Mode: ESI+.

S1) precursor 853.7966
81.0540 ... 1
95.0240 ... 2 (C4H3N2O+)
111.0641 ... 2
135.0721 ... 1
184.0870 ... 5 (C13H12O+•)
185.1050 ... 1
238.9910 ... 1
267.3030 ... 1 (C19H39+)
312.9680 ... 1
453.2531 ... 1
551.4020 ... 2
551.7471 ... 2
552.5571 ... 4
553.3810 ... 3
553.6960 ... 2
554.5090 ... 2
559.2480 ... 1
565.5000 ... 2
566.4821 ... 2
572.3361 ... 1
573.4991 ... 1
575.5500 ... 1
577.6071 ... 2
578.3911 ... 1
578.6940 ... 1
579.5820 ... 13 (C37H75N2O2+)
580.6020 ... 11 (C38H78NO2+)
586.4000 ... 1
587.3660 ... 3
597.5370 ... 4
608.6411 ... 2
617.9590 ... 1
625.5750 ... 1 (C39H77O5+)
793.7210 ... 1
794.4260 ... 1
853.7921 ... 100 (precursor)
-> Best ion formula, uncertain: C52H105N2O6+. Another ion of the same compound would help confirm this. Confidence 0.69. Eluted at 44.3 min.

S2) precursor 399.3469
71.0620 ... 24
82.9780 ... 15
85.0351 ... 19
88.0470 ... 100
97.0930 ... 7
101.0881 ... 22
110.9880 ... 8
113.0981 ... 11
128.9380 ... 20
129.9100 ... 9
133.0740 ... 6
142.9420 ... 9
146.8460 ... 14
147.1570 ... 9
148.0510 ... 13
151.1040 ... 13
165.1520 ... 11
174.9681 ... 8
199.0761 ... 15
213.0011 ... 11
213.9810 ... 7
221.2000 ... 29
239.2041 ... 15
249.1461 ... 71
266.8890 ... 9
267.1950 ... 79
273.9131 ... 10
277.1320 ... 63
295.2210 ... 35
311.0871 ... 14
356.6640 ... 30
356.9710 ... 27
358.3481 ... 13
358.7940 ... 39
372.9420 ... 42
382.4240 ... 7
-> Best ion formula, uncertain: C24H47O4+. A better scan would help confirm this. Much of the strong signal is not assigned to this ion. Eluted at 44.3 min.

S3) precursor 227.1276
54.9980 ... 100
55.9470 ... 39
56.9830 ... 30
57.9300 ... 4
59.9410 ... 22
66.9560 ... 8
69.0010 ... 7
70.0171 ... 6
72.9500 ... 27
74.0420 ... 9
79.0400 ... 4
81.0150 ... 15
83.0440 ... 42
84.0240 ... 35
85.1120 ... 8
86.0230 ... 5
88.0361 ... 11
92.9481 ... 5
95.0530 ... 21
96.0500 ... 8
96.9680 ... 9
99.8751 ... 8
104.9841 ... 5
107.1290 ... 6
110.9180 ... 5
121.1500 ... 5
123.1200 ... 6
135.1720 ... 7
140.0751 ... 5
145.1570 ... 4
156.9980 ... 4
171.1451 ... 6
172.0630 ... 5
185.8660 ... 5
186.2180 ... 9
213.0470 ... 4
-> Ion formula C12H19O4+; adduct and structure open. A better scan would help confirm this. Much of the strong signal is not assigned to this ion. Eluted at 44.3 min.

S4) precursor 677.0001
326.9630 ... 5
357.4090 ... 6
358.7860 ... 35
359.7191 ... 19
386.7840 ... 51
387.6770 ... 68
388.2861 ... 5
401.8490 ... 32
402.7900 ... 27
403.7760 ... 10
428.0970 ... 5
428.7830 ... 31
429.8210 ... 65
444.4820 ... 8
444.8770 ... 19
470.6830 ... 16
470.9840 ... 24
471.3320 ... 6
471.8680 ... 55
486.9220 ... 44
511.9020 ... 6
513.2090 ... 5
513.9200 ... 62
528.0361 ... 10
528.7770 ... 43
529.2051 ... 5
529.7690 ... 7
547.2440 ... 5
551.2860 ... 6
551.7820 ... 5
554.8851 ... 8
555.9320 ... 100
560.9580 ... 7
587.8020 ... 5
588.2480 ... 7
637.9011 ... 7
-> Likely inorganic or metal-containing ion. Confidence 0.65. Eluted at 44.3 min.

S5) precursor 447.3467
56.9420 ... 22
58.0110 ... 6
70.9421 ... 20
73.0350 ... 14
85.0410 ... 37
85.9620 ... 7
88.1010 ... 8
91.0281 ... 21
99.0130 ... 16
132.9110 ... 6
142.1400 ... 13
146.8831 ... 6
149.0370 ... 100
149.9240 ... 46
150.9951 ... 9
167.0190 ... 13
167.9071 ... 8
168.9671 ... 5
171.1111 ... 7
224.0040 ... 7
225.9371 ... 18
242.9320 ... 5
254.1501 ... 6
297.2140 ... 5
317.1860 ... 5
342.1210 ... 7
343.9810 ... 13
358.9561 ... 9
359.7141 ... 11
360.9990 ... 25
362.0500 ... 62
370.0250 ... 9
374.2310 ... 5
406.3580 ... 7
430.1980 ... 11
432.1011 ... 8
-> Best ion formula, uncertain: C28H47O4+. Much of the strong signal is not assigned to this ion. Eluted at 44.3 min.

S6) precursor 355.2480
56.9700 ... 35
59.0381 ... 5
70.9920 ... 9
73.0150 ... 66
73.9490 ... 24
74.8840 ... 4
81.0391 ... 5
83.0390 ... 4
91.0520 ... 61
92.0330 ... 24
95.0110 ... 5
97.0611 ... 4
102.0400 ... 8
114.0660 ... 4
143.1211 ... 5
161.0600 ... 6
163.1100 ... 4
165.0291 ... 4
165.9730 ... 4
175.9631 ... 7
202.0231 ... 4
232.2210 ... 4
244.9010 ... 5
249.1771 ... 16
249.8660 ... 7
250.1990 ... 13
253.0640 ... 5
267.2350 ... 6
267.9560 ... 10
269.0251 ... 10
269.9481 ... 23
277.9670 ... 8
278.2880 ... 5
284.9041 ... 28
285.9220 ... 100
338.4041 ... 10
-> Best ion formula, uncertain: C20H35O5+. Another ion of the same compound would help confirm this. Much of the strong signal is not assigned to this ion. Eluted at 44.3 min.

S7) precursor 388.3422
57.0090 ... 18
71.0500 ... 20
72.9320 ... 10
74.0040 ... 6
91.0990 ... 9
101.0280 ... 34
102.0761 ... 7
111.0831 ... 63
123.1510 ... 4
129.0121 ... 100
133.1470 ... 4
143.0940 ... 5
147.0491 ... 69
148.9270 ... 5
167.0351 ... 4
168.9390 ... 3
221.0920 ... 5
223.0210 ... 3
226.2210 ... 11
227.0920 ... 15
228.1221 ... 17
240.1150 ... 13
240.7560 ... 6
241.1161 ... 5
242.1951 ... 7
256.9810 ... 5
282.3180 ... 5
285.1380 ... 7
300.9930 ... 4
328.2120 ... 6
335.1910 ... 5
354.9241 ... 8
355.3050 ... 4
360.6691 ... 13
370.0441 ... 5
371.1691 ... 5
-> Best ion formula, uncertain: C22H46NO4+. Much of the strong signal is not assigned to this ion. Eluted at 44.3 min.

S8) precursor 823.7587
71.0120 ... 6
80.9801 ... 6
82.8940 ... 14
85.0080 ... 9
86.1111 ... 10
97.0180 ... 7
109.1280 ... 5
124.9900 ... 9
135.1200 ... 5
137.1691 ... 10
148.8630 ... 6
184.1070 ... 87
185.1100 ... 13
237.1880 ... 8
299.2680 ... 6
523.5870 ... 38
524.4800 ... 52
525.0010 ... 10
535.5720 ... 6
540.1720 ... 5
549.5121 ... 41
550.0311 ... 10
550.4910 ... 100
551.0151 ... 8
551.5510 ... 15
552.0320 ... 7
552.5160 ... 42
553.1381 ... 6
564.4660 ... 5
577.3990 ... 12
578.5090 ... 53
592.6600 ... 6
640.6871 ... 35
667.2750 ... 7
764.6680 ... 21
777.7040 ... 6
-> Best ion formula, uncertain: C51H100NO6+. The selected precursor is its M+1 isotope peak. Eluted at 44.3 min.

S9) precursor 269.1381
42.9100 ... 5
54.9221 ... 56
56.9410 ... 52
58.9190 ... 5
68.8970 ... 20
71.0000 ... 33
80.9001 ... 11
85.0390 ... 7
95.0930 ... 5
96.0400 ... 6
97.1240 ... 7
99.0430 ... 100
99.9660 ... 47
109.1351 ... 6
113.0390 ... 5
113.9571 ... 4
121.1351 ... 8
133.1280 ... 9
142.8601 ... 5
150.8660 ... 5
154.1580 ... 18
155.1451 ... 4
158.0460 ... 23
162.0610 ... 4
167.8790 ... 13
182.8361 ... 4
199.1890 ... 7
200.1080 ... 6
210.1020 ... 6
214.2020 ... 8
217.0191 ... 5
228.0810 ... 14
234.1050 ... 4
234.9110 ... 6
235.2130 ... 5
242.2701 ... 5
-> Unassigned. Eluted at 44.3 min.

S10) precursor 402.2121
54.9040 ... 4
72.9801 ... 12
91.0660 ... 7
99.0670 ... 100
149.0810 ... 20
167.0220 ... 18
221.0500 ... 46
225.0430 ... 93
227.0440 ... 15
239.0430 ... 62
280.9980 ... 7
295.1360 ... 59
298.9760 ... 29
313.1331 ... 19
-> Likely siloxane background ion. A better scan would help confirm this. Confidence 0.93. Eluted at 44.3 min.

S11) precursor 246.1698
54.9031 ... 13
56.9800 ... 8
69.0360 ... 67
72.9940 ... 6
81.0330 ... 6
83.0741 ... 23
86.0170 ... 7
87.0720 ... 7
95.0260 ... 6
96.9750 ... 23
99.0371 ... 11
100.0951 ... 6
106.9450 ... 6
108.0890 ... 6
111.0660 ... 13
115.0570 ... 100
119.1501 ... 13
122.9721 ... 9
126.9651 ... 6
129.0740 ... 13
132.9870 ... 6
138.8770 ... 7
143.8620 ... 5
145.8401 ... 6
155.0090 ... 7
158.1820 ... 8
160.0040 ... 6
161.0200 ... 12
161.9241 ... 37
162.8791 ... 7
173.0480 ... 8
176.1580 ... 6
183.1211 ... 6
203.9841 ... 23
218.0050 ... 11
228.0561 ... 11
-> Best ion formula, uncertain: C12H24NO4+. Much of the strong signal is not assigned to this ion. Eluted at 44.3 min.

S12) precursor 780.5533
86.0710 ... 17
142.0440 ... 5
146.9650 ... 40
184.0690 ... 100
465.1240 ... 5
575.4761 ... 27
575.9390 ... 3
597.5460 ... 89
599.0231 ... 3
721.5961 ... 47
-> Best ion formula, uncertain: C44H79NO8P+. Eluted at 44.3 min.

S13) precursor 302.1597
54.9190 ... 10
56.9861 ... 3
68.9310 ... 3
99.1161 ... 100 (C7H15+)
102.1050 ... 8
141.0270 ... 6
213.0700 ... 16
-> Ion C14H24NO6+, likely [M+NH4]+ of C14H20O6; structure open. A better scan would help confirm this. Confidence 0.87. Eluted at 44.3 min.

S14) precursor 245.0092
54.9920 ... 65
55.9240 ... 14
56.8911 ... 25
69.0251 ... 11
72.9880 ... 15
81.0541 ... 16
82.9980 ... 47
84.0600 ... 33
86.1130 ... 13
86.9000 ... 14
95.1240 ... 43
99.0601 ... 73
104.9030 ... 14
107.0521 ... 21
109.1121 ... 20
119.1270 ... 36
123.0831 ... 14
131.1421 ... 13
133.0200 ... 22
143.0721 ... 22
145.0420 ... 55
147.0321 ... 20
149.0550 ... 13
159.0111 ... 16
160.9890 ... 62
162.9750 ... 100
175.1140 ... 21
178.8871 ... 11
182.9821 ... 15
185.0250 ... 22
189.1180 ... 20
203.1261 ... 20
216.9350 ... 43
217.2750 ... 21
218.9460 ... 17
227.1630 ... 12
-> Mass differences fit H3PO4 to 147.0321. Eluted at 44.3 min.

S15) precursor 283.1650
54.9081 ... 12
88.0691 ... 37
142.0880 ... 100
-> Best ion formula, uncertain: C14H23N2O4+. A better scan would help confirm this. Much of the strong signal is not assigned to this ion. Eluted at 44.3 min.

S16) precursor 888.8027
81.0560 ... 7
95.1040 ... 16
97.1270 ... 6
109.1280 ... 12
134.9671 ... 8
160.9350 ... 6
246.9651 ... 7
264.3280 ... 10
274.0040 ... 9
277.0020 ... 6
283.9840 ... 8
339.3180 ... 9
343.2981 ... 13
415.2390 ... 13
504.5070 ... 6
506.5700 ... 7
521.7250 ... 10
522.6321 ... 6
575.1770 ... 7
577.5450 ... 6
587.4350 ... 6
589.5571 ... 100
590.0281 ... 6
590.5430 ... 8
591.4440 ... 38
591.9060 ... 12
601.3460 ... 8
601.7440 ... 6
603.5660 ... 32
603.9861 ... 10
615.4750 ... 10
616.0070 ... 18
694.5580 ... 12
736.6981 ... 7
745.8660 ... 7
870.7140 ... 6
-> Best ion formula, uncertain: C56H106NO6+. Eluted at 44.3 min.

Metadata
Organism or sample type: Homo sapiens
MS platform: Orbitrap Eclipse
Study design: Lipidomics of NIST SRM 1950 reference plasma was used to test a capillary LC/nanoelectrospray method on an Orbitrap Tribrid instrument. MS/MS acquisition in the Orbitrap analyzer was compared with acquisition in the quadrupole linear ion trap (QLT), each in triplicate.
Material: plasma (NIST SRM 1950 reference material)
Method: MS/MS in quadrupole linear ion trap
Dataset: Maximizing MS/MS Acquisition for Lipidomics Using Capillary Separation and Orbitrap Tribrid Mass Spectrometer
Keywords: lipidomics, nanoLC, tribrid instrument
